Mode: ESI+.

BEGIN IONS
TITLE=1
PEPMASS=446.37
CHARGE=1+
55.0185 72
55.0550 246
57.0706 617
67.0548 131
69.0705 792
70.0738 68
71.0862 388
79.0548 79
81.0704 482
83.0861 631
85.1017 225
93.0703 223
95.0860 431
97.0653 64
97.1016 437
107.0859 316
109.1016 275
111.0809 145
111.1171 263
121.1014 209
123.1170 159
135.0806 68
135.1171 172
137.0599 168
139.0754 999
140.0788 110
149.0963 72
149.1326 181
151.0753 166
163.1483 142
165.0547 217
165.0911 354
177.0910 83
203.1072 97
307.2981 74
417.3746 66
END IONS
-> Small ions: 83.0861 C6H11+, 69.0705 C5H9+, 57.0706 C4H9+. No confident formula. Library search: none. RT = 9.7 min

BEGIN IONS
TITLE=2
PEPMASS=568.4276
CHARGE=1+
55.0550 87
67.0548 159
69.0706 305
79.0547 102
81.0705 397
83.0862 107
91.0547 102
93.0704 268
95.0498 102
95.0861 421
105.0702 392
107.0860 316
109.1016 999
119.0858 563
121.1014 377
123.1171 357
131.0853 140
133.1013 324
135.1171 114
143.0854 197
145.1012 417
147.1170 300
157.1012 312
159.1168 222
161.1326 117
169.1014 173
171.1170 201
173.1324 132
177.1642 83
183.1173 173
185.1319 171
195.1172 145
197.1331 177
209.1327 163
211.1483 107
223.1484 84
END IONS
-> Tentative composition C40H55O2+. The selected precursor is its M+1 isotope peak. RT = 9.8 min

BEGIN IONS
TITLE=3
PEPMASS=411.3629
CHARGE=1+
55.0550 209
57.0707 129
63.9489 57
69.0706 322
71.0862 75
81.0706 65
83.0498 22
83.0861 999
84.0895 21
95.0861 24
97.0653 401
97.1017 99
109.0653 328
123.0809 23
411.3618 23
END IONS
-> Small ions: 83.0861 C6H11+, 69.0706 C5H9+, 55.0550 C4H7+. No confident formula. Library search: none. RT = 9.7 min

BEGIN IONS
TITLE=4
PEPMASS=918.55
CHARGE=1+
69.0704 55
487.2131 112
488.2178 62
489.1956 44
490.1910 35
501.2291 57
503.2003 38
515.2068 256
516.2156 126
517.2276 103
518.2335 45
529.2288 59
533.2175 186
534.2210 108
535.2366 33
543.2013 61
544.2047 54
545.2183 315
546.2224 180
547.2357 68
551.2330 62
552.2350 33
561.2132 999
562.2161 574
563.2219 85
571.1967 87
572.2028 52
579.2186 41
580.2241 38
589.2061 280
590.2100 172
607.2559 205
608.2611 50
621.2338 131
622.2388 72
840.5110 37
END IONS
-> Tentative composition C55H73N4O8+. The selected precursor is its M+1 isotope peak. RT = 9.8 min

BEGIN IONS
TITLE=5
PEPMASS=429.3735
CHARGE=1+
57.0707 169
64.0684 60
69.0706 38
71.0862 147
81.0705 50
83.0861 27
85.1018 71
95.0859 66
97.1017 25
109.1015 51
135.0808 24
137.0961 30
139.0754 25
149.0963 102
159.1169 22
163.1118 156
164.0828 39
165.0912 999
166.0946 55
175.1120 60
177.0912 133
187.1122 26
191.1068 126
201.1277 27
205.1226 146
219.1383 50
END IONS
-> Small ions: 85.1018 C6H13+, 71.0862 C5H11+, 57.0707 C4H9+. No confident formula. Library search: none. RT = 9.7 min

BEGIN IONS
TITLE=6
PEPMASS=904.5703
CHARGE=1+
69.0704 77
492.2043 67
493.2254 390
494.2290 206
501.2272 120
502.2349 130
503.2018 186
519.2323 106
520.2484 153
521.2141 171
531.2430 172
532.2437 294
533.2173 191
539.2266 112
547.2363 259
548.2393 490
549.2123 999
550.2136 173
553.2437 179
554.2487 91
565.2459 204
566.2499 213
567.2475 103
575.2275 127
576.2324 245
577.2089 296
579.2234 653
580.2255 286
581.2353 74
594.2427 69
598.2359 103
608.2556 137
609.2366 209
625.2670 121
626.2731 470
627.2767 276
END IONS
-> Tentative composition C55H75N4O7+. The selected precursor is its M+1 isotope peak. RT = 9.8 min

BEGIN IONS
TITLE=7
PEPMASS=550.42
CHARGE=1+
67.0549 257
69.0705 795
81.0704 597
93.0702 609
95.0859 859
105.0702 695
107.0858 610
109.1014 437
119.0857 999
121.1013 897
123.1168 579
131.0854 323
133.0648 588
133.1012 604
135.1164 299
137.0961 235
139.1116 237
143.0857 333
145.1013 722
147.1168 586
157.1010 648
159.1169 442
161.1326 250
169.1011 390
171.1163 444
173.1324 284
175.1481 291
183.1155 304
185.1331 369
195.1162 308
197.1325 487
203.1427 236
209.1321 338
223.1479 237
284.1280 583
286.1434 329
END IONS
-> Small ions: 81.0704 C6H9+, 69.0705 C5H9+, 67.0549 C5H7+. No confident formula. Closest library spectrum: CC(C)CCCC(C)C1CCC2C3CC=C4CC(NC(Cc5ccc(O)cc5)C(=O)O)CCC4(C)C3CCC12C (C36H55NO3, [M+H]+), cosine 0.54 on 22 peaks; too weak to name it. RT = 9.7 min

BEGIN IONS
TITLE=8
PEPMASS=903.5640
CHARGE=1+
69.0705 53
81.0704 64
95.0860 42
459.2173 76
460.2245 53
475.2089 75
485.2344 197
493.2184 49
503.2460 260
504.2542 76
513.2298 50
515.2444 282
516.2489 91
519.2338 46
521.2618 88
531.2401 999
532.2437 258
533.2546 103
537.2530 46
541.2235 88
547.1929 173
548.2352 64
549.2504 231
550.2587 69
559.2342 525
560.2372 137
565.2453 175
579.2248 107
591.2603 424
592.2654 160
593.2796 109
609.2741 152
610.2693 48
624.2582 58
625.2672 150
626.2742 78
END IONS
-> Small ions: 81.0704 C6H9+, 69.0705 C5H9+. No confident formula. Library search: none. RT = 9.7 min

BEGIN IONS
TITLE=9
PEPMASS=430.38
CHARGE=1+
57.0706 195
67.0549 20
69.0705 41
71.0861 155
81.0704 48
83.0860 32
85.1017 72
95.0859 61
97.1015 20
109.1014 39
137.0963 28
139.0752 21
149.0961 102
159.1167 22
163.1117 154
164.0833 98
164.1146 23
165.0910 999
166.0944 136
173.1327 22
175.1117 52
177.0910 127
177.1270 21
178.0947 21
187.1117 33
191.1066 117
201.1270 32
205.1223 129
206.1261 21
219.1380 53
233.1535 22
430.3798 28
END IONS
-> Small ions: 85.1017 C6H13+, 71.0861 C5H11+, 57.0706 C4H9+. No confident formula. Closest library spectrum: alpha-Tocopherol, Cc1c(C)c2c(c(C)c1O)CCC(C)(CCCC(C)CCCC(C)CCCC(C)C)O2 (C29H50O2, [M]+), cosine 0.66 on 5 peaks; too weak to name it. RT = 9.7 min

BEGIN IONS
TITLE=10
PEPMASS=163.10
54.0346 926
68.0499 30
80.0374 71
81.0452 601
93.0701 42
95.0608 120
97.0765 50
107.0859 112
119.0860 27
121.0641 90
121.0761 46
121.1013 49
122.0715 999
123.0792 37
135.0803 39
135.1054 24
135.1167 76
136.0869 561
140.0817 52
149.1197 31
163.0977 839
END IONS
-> Small ions: 95.0608 C5H7N2+, 81.0452 C4H5N2+, 54.0346 C3H4N+. No confident formula. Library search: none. RT = 9.8 min

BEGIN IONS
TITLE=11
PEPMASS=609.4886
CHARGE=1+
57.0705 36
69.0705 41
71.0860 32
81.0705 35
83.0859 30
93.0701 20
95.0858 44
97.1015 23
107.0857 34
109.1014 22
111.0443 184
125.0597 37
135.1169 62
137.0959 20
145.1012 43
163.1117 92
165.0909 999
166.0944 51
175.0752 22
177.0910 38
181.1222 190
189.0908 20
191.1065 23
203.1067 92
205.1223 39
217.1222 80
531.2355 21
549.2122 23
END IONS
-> No confident formula. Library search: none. RT = 9.8 min

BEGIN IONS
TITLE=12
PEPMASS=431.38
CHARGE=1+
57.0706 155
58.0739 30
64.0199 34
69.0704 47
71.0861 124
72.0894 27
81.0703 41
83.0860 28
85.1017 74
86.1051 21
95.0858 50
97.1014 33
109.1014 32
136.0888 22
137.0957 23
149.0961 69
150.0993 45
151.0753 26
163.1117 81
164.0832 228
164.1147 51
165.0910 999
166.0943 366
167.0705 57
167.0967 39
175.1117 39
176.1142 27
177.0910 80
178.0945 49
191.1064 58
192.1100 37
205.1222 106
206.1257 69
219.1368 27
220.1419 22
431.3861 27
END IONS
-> Small ions: 85.1017 C6H13+, 71.0861 C5H11+, 57.0706 C4H9+. No confident formula. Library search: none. RT = 9.7 min

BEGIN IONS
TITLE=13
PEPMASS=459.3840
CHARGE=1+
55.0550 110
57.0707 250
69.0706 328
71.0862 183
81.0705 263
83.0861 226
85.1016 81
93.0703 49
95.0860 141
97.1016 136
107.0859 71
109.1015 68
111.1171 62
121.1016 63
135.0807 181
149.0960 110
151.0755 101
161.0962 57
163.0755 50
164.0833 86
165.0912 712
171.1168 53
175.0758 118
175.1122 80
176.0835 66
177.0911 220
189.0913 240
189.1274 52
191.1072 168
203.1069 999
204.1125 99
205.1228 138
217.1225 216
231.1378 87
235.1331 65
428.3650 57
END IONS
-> Small ions: 81.0705 C6H9+, 69.0706 C5H9+, 57.0707 C4H9+. No confident formula. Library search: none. RT = 9.7 min

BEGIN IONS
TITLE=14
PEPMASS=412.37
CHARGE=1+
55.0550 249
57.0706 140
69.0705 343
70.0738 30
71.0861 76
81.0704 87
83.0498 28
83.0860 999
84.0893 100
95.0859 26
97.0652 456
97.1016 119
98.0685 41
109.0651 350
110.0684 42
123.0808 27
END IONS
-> Tentative composition C29H47O+. The selected precursor is its M+1 isotope peak. RT = 9.7 min

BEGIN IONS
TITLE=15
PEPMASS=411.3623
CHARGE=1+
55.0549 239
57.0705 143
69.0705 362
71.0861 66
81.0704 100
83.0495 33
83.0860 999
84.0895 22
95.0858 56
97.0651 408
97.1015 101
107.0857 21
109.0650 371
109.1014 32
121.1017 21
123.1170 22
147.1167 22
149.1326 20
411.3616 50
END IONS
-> Small ions: 83.0860 C6H11+, 69.0705 C5H9+, 55.0549 C4H7+. No confident formula. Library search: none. RT = 9.8 min

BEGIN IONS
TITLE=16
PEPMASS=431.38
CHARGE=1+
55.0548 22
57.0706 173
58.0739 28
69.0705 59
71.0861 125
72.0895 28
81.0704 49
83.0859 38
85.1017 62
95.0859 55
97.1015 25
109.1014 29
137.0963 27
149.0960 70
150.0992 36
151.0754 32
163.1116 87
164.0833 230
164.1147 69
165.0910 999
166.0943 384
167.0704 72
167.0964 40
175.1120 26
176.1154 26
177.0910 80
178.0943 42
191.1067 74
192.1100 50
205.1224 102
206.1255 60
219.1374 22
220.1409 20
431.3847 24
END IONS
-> Small ions: 85.1017 C6H13+, 71.0861 C5H11+, 57.0706 C4H9+. No confident formula. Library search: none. RT = 9.8 min

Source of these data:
Organism: Euphorbiaceae
Instrument: Q-Exactive Plus
Preparation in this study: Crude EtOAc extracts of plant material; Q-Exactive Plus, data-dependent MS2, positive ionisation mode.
Sample metadata: setting: New Caledonia; method: Q-Exactive Plus, ddMS2, positive mode; extract: ethyl acetate; material: plant crude extract
Project: New Caledonian Euphorbiaceae part1
Accession: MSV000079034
